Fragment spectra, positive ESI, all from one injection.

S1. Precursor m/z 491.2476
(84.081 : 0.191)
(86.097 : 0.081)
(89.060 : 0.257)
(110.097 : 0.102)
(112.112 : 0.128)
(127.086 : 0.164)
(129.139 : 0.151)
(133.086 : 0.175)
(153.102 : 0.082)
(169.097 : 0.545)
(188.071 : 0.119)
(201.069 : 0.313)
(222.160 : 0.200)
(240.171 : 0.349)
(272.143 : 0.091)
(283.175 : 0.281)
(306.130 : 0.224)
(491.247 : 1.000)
Fragments with one fitting formula: 153.102 C8H13N2O+, 129.139 C7H17N2+, 112.112 C7H14N+, 110.097 C7H12N+, 89.060 C4H9O2+, 86.097 C5H12N+, 84.081 C5H10N+. Possible markers: 89.060 (polyethylene glycol unit), 84.081 (lysine or pipecolate immonium). No confident formula. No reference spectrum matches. It comes off at 1.0 min.

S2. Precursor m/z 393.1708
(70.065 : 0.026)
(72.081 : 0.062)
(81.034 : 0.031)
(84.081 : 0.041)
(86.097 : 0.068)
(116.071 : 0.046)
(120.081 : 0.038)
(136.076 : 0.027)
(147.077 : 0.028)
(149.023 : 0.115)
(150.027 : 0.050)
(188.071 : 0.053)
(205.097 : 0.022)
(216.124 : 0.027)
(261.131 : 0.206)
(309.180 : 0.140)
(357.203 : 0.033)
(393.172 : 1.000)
Mass differences fit C5H8O4 to 261.131. Fragments with one fitting formula: 147.077 C5H11N2O3+, 120.081 C8H10N+, 116.071 C5H10NO2+, 86.097 C5H12N+, 84.081 C5H10N+, 81.034 C5H5O+, 72.081 C4H10N+, 70.065 C4H8N+. Possible markers: 120.081 (phenylalanine immonium), 86.097 (leucine or isoleucine immonium), 84.081 (lysine or pipecolate immonium). No confident formula. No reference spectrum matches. It comes off at 1.0 min.

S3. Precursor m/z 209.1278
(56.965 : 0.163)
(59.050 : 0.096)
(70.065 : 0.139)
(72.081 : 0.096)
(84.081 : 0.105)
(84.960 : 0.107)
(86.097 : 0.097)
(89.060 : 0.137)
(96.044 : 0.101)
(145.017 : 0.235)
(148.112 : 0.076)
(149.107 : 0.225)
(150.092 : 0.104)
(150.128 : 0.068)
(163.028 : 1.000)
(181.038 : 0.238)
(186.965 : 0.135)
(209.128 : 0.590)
Ion formula probably C11H17N2O2+. Some main peaks are unassigned, so the spectrum may be mixed. It comes off at 1.0 min.

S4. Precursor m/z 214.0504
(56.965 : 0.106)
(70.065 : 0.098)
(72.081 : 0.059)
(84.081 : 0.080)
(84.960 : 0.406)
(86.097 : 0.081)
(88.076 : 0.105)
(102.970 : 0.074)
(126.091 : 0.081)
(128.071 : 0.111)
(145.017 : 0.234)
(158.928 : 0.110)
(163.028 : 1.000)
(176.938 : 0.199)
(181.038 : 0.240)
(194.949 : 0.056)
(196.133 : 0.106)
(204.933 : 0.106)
Ion formula C7H13NNaO3S+; adduct and structure open. Another ion of the same compound would help confirm this. It comes off at 1.0 min.

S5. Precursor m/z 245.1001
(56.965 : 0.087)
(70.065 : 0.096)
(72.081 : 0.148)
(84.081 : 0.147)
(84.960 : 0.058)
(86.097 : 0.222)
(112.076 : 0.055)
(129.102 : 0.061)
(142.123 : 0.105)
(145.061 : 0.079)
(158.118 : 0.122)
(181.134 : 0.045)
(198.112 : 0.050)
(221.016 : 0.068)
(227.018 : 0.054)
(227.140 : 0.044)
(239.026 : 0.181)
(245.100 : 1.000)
Fragments with one fitting formula: 86.097 C5H12N+, 84.081 C5H10N+, 72.081 C4H10N+, 70.065 C4H8N+. Possible markers: 86.097 (leucine or isoleucine immonium), 84.081 (lysine or pipecolate immonium), 70.065 (proline immonium). No confident formula. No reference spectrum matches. It comes off at 1.0 min.

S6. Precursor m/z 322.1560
(84.081 : 0.037)
(159.028 : 0.055)
(164.071 : 0.048) [C9H10NO2+]
(182.081 : 0.036)
(277.096 : 0.084)
(303.141 : 1.000) [C16H21N3OS+•]
(304.144 : 0.292)
(305.147 : 0.034)
(322.155 : 0.173) [C16H24N3O2S+ precursor]
Ion formula probably C16H24N3O2S+. This scan alone may not settle the call. (p = 0.66). It comes off at 1.0 min.
Chance of each structure for C16H23N3O2S [M+H]+: CCCCOCC(O)CCc1n[nH]c(=S)n1-c1ccccc1 (0.24) | something else (0.76)

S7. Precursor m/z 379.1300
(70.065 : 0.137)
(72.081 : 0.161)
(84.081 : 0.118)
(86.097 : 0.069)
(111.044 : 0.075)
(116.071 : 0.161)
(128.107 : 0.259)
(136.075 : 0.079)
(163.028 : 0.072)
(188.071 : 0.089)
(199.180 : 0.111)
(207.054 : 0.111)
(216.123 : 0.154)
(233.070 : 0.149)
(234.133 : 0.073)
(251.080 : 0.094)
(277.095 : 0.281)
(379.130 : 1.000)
Fragments with one fitting formula: 116.071 C5H10NO2+, 111.044 C6H7O2+, 86.097 C5H12N+, 84.081 C5H10N+, 72.081 C4H10N+, 70.065 C4H8N+. Possible markers: 86.097 (leucine or isoleucine immonium), 84.081 (lysine or pipecolate immonium), 70.065 (proline immonium). No confident formula. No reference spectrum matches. It comes off at 1.0 min.

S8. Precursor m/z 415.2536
(70.065 : 0.409) [C4H8N+]
(72.081 : 0.098) [C4H10N+]
(84.081 : 0.120) [C5H10N+]
(86.097 : 0.098) [C5H12N+]
(87.044 : 0.058) [C4H7O2+]
(89.060 : 1.000) [C4H9O2+]
(111.044 : 0.123) [C6H7O2+]
(116.071 : 0.050) [C5H10NO2+]
(129.102 : 0.073) [C6H13N2O+]
(133.086 : 0.557)
(177.112 : 0.124)
(187.108 : 0.065) [C8H15N2O3+]
(203.103 : 0.066) [C8H15N2O4+]
(215.140 : 0.065) [C10H19N2O3+]
(229.155 : 0.185) [C11H21N2O3+]
(239.149 : 0.073)
(254.187 : 0.056) [C13H24N3O2+]
(335.102 : 0.061)
Ion C19H35N4O6+, likely [M+H]+ of C19H34N4O6; structure open. This scan alone may not settle the call. (p = 0.90). It comes off at 1.0 min.

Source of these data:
Organism: Homo sapiens
Acquired on: Q Exactive
Study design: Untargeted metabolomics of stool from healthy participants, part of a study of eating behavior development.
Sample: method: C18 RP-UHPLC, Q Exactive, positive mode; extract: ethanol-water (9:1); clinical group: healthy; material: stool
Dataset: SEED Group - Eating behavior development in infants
Keywords: Metabolomics
Repository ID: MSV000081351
